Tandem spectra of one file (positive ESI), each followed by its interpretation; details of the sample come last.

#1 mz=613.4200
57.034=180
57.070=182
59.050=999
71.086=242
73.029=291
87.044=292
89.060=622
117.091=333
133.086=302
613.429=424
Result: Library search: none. Ranked ion formulas (unconfirmed): C34H62O7P+ 0.19. Fragments with one fitting formula: 89.060 C4H9O2+, 87.044 C4H7O2+, 73.029 C3H5O2+, 71.086 C5H11+, 59.050 C3H7O+, 57.070 C4H9+, 57.034 C3H5O+. Commonly read as 89.060 (polyethylene glycol unit), though other structures fit. RT = 321 s

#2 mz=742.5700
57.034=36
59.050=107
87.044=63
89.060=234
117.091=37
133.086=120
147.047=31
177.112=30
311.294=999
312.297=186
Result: Tentatively CCCCCCCCCCCCCCCCCC(=O)OCCOCCOCCOCCOCCOCCOCCOCCOCCOCCO or a related isomer (C38H76O12, [M+NH4]+). Likely class: Fatty Acyls. RT = 328 s.
Annotated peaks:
- 59.050: C3H7O+
- 87.044: C4H7O2+
- 89.060: C4H9O2+
- 133.086: C6H13O3+
- 311.294: C20H39O2+
Structure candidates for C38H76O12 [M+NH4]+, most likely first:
- CCCCCCCCCCCCCCCCCC(=O)OCCOCCOCCOCCOCCOCCOCCOCCOCCOCCO 0.67
- not listed 0.33

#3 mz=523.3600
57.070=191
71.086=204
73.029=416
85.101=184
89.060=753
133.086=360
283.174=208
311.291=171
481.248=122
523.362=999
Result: Ion formula probably C28H52NaO7+. RT = 322 s.
Annotated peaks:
- 57.070: C4H9+
- 71.086: C5H11+
- 73.029: C3H5O2+
- 85.101: C6H13+
- 283.174: C12H27O7+
- 523.362: precursor

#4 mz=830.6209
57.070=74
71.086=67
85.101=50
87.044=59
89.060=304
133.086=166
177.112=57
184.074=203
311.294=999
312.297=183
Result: Tentatively CCCCCCCCCCCCCCCCCC(=O)OCCOCCOCCOCCOCCOCCOCCOCCOCCOCCOCCOCCO or a related isomer (C42H84O14, [M+NH4]+). RT = 329 s.
Annotated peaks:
- 57.070: C4H9+
- 71.086: C5H11+
- 85.101: C6H13+
- 87.044: C4H7O2+
- 89.060: C4H9O2+
- 133.086: C6H13O3+
- 177.112: C8H17O4+
- 184.074: C9H12O4+•
- 311.294: C20H39O2+
Structure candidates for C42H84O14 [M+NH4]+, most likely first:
- CCCCCCCCCCCCCCCCCC(=O)OCCOCCOCCOCCOCCOCCOCCOCCOCCOCCOCCOCCO 0.65
- not listed 0.35

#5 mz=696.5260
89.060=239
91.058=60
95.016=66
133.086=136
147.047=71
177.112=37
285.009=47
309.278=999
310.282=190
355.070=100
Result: Tentatively CCCCCCCCC=CCCCCCCCC(=O)OCCOCCOCCOCCOCCOCCOCCOCCOCCO or a related isomer (C36H70O11, [M+NH4]+). Likely class: Fatty Acyls. RT = 318 s.
Annotated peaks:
- 89.060: C4H9O2+
- 133.086: C6H13O3+
- 309.278: C20H37O2+
Structure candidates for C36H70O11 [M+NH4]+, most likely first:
- CCCCCCCCC=CCCCCCCCC(=O)OCCOCCOCCOCCOCCOCCOCCOCCOCCO 0.63
- not listed 0.37

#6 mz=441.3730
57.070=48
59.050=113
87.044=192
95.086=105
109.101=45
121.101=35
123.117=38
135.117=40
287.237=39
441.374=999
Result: C30H49O2+; most likely C30H48O2 as [M+H]+. No structure assigned. Likely class: Prenol lipids. RT = 337 s.
Annotated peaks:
- 57.070: C4H9+
- 59.050: C3H7O+
- 87.044: C4H7O2+
- 95.086: C7H11+
- 109.101: C8H13+
- 121.101: C9H13+
- 123.117: C9H15+
- 135.117: C10H15+
- 287.237: C20H31O+
- 441.374: precursor

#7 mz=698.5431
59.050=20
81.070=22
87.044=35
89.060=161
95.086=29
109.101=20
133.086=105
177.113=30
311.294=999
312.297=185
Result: [M+NH4]+ of C36H72O11; probably CCCCCCCCCCCCCCCCCC(=O)OCCOCCOCCOCCOCCOCCOCCOCCOCCO or a near isomer. Likely class: Fatty Acyls. RT = 329 s.
Annotated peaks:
- 89.060: C4H9O2+
- 133.086: C6H13O3+
- 311.294: C20H39O2+
Structure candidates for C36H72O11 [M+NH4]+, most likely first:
- CCCCCCCCCCCCCCCCCC(=O)OCCOCCOCCOCCOCCOCCOCCOCCOCCO 0.74
- not listed 0.26

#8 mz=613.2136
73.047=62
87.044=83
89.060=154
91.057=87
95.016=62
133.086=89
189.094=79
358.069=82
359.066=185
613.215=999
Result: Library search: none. No formula scored well. Fragments with one fitting formula: 89.060 C4H9O2+, 87.044 C4H7O2+. Commonly read as 89.060 (polyethylene glycol unit), though other structures fit. RT = 316 s

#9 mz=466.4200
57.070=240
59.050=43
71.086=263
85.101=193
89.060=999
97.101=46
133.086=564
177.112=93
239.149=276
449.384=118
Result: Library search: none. No formula scored well. Fragments with one fitting formula: 89.060 C4H9O2+, 85.101 C6H13+, 71.086 C5H11+, 57.070 C4H9+. Commonly read as 89.060 (polyethylene glycol unit), though other structures fit. RT = 320 s

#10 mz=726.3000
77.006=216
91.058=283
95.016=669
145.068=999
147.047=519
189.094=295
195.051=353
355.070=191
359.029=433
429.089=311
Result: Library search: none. Ranked ion formulas (unconfirmed): C39H49N3NaO5S2+ 0.13. RT = 336 s

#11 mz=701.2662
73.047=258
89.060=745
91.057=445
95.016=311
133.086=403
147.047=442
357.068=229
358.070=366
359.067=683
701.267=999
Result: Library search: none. No formula scored well. Fragments with one fitting formula: 89.060 C4H9O2+. Commonly read as 89.060 (polyethylene glycol unit), though other structures fit. RT = 315 s

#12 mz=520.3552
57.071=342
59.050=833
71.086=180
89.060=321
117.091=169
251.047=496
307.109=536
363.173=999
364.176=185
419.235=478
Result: C30H51NO4P+; most likely C30H47O4P as [M+NH4]+. No structure assigned. A better scan would help confirm this. RT = 333 s.
Annotated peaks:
- 57.071: C4H9+
- 59.050: C3H7O+
- 71.086: C5H11+
- 251.047: C12H12O4P+
- 307.109: C16H20O4P+
- 363.173: C20H28O4P+
- 419.235: C24H36O4P+
Structure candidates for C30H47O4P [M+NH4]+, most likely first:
- bis(2,4-ditert-butylphenyl) ethyl phosphate, CCOP(=O)(Oc1ccc(C(C)(C)C)cc1C(C)(C)C)Oc1ccc(C(C)(C)C)cc1C(C)(C)C 0.35
- not listed 0.65

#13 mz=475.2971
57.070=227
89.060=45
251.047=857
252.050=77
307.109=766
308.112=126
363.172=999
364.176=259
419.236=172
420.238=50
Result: C28H44O4P+; most likely C28H43O4P as [M+H]+. No structure assigned. Likely class: Organic phosphoric acids and derivatives. RT = 338 s.
Annotated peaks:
- 57.070: C4H9+
- 251.047: C12H12O4P+
- 307.109: C16H20O4P+
- 363.172: C20H28O4P+
- 419.236: C24H36O4P+ (C4H8 lost)
Structure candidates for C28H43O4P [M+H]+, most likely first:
- bis(2,4-ditert-butylphenyl) hydrogen phosphate, CC(C)(C)c1ccc(OP(=O)(O)Oc2ccc(C(C)(C)C)cc2C(C)(C)C)c(C(C)(C)C)c1 0.30
- bis(2,6-ditert-butylphenyl) hydrogen phosphate, CC(C)(C)c1cccc(C(C)(C)C)c1OP(=O)(O)Oc1c(C(C)(C)C)cccc1C(C)(C)C 0.07
- CC(C)(C)CC(C)(C)c1ccc(OP(=O)(O)Oc2ccc(C(C)(C)CC(C)(C)C)cc2)cc1 0.04
- bis(3,5-ditert-butylphenyl) hydrogen phosphate, CC(C)(C)c1cc(OP(=O)(O)Oc2cc(C(C)(C)C)cc(C(C)(C)C)c2)cc(C(C)(C)C)c1 0.03
- not listed 0.56

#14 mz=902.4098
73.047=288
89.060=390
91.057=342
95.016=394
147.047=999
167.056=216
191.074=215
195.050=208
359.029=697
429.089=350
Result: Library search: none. No formula scored well. Fragments with one fitting formula: 89.060 C4H9O2+. Commonly read as 89.060 (polyethylene glycol unit), though other structures fit. RT = 333 s

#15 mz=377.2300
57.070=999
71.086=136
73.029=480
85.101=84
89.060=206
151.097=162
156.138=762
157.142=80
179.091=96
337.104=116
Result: Ion formula probably C22H33O5+. Possibly formed in the source. RT = 313 s.
Annotated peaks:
- 57.070: C4H9+
- 71.086: C5H11+
- 73.029: C3H5O2+
- 85.101: C6H13+
- 151.097: C6H15O4+
- 179.091: C7H15O5+

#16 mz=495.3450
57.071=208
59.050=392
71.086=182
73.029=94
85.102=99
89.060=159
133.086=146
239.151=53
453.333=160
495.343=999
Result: C30H48NaO4+; most likely C30H48O4 as [M+Na]+. No structure assigned. RT = 330 s.
Annotated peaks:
- 57.071: C4H9+
- 59.050: C3H7O+
- 71.086: C5H11+
- 73.029: C3H5O2+
- 85.102: C6H13+
- 453.333: C28H46NaO3+ (C2H2O lost)
- 495.343: precursor
Structure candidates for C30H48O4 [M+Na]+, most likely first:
- CC(=O)Oc1cccc(CC=C(C)CCCC(C)CCCC(C)CCCC(C)C)c1OC(C)=O 0.08
- CC(=O)Oc1ccc(CC=C(C)CCCC(C)CCCC(C)CCCC(C)C)cc1OC(C)=O 0.06
- CC(=O)Oc1ccc(OC(C)=O)c(CC=C(C)CCCC(C)CCCC(C)CCCC(C)C)c1 0.05
- not listed 0.81

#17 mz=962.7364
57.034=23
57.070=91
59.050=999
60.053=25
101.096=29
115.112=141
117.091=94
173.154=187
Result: Ion formula probably C60H100NO8+. Another ion of the same compound would help confirm this. RT = 331 s.
Annotated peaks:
- 57.070: C4H9+
- 59.050: C3H7O+
- 115.112: C7H15O+
- 117.091: C6H13O2+
- 173.154: C10H21O2+

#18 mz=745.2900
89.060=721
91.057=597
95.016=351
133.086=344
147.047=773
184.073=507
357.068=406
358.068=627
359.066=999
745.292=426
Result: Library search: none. No formula scored well. Fragments with one fitting formula: 89.060 C4H9O2+. Commonly read as 89.060 (polyethylene glycol unit), though other structures fit. RT = 313 s

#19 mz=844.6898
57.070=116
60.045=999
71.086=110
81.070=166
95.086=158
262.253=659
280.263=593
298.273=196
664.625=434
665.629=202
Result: Tentatively the lipid HexCer 42:1;O4 (C48H93NO10, [M+H]+). RT = 339 s.
Annotated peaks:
- 57.070: C4H9+
- 60.045: C2H6NO+
- 71.086: C5H11+
- 81.070: C6H9+
- 95.086: C7H11+
- 262.253: C18H32N+
- 280.263: C18H34NO+
- 298.273: C18H36NO2+
- 664.625: C42H82NO4+

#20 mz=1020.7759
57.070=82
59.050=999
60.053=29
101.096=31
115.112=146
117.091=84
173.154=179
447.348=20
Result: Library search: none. No formula scored well. Fragments with one fitting formula: 59.050 C3H7O+, 57.070 C4H9+. RT = 338 s

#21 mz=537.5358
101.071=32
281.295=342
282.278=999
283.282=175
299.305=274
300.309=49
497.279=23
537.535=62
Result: Tentatively N-[2-(hexadecanoylamino)ethyl]hexadecanamide, CCCCCCCCCCCCCCCC(=O)NCCNC(=O)CCCCCCCCCCCCCCC or a related isomer (C34H68N2O2, [M+H]+). Likely class: Fatty Acyls. RT = 334 s.
Annotated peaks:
- 281.295: C18H37N2+
- 282.278: C18H36NO+
- 299.305: C18H39N2O+
- 537.535: precursor
Structure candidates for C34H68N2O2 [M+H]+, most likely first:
- N-[2-(hexadecanoylamino)ethyl]hexadecanamide, CCCCCCCCCCCCCCCC(=O)NCCNC(=O)CCCCCCCCCCCCCCC 0.68
- not listed 0.32

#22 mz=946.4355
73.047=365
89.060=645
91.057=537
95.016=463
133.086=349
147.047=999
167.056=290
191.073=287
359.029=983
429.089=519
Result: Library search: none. No formula scored well. Fragments with one fitting formula: 89.060 C4H9O2+. Commonly read as 89.060 (polyethylene glycol unit), though other structures fit. RT = 332 s

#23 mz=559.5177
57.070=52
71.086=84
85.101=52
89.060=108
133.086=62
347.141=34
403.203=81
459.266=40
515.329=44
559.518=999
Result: Tentatively N-[2-(hexadecanoylamino)ethyl]hexadecanamide, CCCCCCCCCCCCCCCC(=O)NCCNC(=O)CCCCCCCCCCCCCCC or a related isomer (C34H68N2O2, [M+Na]+). Another ion of the same compound would help confirm this. RT = 335 s.
Annotated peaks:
- 57.070: C4H9+
- 71.086: C5H11+
- 85.101: C6H13+
- 559.518: precursor

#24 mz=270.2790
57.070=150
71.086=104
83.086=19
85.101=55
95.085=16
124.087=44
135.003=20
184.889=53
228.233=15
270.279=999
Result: Ion formula probably C17H36NO+. RT = 319 s.
Annotated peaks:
- 57.070: C4H9+
- 71.086: C5H11+
- 83.086: C6H11+
- 85.101: C6H13+
- 95.085: C7H11+
- 228.233: C14H30NO+ (C3H6 lost)
- 270.279: precursor

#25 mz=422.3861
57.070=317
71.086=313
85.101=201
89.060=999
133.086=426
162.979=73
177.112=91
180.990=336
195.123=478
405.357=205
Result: Tentatively 2-[2-[2-(2-pentadecoxyethoxy)ethoxy]ethoxy]ethanol, CCCCCCCCCCCCCCCOCCOCCOCCOCCO or a related isomer (C23H48O5, [M+NH4]+). Likely class: Organooxygen compounds. RT = 321 s.
Annotated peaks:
- 57.070: C4H9+
- 71.086: C5H11+
- 85.101: C6H13+
- 195.123: C8H19O5+
- 405.357: C23H49O5+ (NH3 lost)
Structure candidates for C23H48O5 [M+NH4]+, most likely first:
- 2-[2-[2-(2-pentadecoxyethoxy)ethoxy]ethoxy]ethanol, CCCCCCCCCCCCCCCOCCOCCOCCOCCO 0.50
- not listed 0.50

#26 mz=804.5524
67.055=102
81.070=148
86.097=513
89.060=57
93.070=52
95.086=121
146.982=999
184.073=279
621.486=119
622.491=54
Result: C44H80NNaO8P+; most likely C44H80NO8P as [M+Na]+. No structure assigned. Likely class: Glycerophospholipids. RT = 318 s.
Annotated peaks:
- 67.055: C5H7+
- 81.070: C6H9+
- 86.097: C5H12N+
- 93.070: C7H9+
- 95.086: C7H11+
- 146.982: C2H5NaO4P+

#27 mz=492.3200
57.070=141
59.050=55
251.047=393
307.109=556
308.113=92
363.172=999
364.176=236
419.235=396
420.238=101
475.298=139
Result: Tentatively bis(2,4-ditert-butylphenyl) hydrogen phosphate, CC(C)(C)c1ccc(OP(=O)(O)Oc2ccc(C(C)(C)C)cc2C(C)(C)C)c(C(C)(C)C)c1 (C28H43O4P, [M+NH4]+). Likely class: Organic phosphoric acids and derivatives. RT = 335 s.
Annotated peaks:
- 57.070: C4H9+
- 59.050: C3H7O+
- 251.047: C12H12O4P+
- 307.109: C16H20O4P+
- 363.172: C20H28O4P+
- 419.235: C24H36O4P+ (C4H11N lost)
- 475.298: C28H44O4P+ (NH3 lost)
Structure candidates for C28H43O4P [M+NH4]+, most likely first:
- bis(2,4-ditert-butylphenyl) hydrogen phosphate, CC(C)(C)c1ccc(OP(=O)(O)Oc2ccc(C(C)(C)C)cc2C(C)(C)C)c(C(C)(C)C)c1 0.64
- bis(2,6-ditert-butylphenyl) hydrogen phosphate, CC(C)(C)c1cccc(C(C)(C)C)c1OP(=O)(O)Oc1c(C(C)(C)C)cccc1C(C)(C)C 0.04
- bis(3,5-ditert-butylphenyl) hydrogen phosphate, CC(C)(C)c1cc(OP(=O)(O)Oc2cc(C(C)(C)C)cc(C(C)(C)C)c2)cc(C(C)(C)C)c1 0.03
- not listed 0.29

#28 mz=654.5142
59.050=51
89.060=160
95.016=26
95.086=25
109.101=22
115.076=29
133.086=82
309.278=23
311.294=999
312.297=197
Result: [M+NH4]+ of C34H68O10; probably CCCCCCCCCCCCCCCCCC(=O)OCCOCCOCCOCCOCCOCCOCCOCCO or a near isomer. Likely class: Fatty Acyls. RT = 328 s.
Annotated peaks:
- 59.050: C3H7O+
- 311.294: C20H39O2+
Structure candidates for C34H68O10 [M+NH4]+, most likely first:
- CCCCCCCCCCCCCCCCCC(=O)OCCOCCOCCOCCOCCOCCOCCOCCO 0.73
- not listed 0.27

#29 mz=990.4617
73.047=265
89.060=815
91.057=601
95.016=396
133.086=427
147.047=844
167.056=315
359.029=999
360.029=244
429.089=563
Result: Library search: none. No formula scored well. Fragments with one fitting formula: 89.060 C4H9O2+. Commonly read as 89.060 (polyethylene glycol unit), though other structures fit. RT = 331 s

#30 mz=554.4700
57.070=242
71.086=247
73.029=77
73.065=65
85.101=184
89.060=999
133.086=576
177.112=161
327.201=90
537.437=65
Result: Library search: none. No formula scored well. Fragments with one fitting formula: 89.060 C4H9O2+, 85.101 C6H13+, 73.029 C3H5O2+, 71.086 C5H11+, 57.070 C4H9+. Commonly read as 89.060 (polyethylene glycol unit), though other structures fit. RT = 319 s

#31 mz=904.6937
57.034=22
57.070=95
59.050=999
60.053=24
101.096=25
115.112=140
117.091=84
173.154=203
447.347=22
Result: Ion formula probably C46H98NO15+. RT = 323 s.
Annotated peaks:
- 57.070: C4H9+
- 59.050: C3H7O+
- 115.112: C7H15O+
- 117.091: C6H13O2+
- 173.154: C10H21O2+
Structure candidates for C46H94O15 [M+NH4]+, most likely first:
- CCCCOCC(C)OCC(C)OCC(C)OCC(C)OCC(C)OCC(C)OCC(C)OCC(C)OCC(C)OCC(C)OCC(C)OCC(C)OCC(C)OCC(C)O 0.30
- CCCCOC(C)COC(C)COC(C)COC(C)COC(C)COC(C)COC(C)COC(C)COC(C)COC(C)COC(C)COC(C)COC(C)COC(C)CO 0.16
- not listed 0.54

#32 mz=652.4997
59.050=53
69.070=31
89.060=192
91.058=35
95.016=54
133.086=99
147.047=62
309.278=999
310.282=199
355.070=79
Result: Tentatively CCCCCCCCC=CCCCCCCCC(=O)OCCOCCOCCOCCOCCOCCOCCOCCO or a related isomer (C34H66O10, [M+NH4]+). Likely class: Fatty Acyls. RT = 319 s.
Annotated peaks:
- 59.050: C3H7O+
- 309.278: C20H37O2+
Structure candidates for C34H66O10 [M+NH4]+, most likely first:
- CCCCCCCCC=CCCCCCCCC(=O)OCCOCCOCCOCCOCCOCCOCCOCCO 0.57
- not listed 0.43

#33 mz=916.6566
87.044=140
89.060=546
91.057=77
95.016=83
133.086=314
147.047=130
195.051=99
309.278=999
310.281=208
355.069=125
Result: [M+NH4]+ of C46H90O16; probably CCCCCCCCC=CCCCCCCCC(=O)OCCOCCOCCOCCOCCOCCOCCOCCOCCOCCOCCOCCOCCOCCO or a near isomer. RT = 314 s.
Annotated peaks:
- 87.044: C4H7O2+
- 89.060: C4H9O2+
- 133.086: C6H13O3+
- 195.051: C6H11O7+
- 309.278: C20H37O2+
Structure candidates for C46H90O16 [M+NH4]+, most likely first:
- CCCCCCCCC=CCCCCCCCC(=O)OCCOCCOCCOCCOCCOCCOCCOCCOCCOCCOCCOCCOCCOCCO 0.72
- not listed 0.28

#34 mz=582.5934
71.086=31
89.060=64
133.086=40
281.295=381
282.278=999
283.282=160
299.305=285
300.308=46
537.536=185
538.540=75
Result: Ion formula probably C36H76N3O2+. RT = 328 s.
Annotated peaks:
- 281.295: C18H37N2+
- 282.278: C18H36NO+
- 299.305: C18H39N2O+
- 537.536: C34H69N2O2+ (C2H7N lost)
Structure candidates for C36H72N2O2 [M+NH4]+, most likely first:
- N-[2-(hexadecanoylamino)ethyl]octadecanamide, CCCCCCCCCCCCCCCCCC(=O)NCCNC(=O)CCCCCCCCCCCCCCC 0.16
- not listed 0.84

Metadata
Sample origin: Homo sapiens
Instrument: Q Exactive
Time: day 7
Material: feces
Extract: ethanol-water (9:1)
Method: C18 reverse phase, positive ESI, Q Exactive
